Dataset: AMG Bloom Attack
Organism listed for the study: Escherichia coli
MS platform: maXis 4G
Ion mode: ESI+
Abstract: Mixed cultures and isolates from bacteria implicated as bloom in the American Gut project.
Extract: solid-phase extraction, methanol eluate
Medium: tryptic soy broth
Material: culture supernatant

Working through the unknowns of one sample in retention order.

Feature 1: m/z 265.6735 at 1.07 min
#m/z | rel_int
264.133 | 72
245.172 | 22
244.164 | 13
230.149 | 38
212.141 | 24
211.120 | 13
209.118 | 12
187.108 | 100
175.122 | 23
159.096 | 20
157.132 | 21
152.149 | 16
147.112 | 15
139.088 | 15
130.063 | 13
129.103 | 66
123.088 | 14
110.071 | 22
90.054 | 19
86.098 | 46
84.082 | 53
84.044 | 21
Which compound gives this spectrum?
No annotation.

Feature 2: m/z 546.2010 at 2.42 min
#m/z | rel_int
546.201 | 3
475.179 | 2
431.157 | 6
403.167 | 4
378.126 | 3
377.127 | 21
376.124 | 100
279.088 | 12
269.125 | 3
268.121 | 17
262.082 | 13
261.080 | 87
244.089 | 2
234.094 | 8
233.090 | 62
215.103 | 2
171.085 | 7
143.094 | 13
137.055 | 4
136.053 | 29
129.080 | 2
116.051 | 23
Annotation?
Tentative formulas, best first: C24H36NO11S+, score 0.10.

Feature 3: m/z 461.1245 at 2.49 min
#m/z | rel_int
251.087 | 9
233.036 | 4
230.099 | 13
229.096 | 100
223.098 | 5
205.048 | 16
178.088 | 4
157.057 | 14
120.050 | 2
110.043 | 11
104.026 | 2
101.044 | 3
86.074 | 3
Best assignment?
No confident match or formula.

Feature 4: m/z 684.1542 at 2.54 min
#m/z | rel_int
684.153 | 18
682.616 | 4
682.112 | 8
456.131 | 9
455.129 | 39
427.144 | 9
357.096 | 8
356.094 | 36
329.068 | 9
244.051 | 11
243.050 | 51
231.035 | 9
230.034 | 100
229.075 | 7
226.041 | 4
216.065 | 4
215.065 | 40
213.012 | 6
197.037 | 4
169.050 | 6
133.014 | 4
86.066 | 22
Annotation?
Tentative formulas, best first: C32H30NO16+, score 0.12.
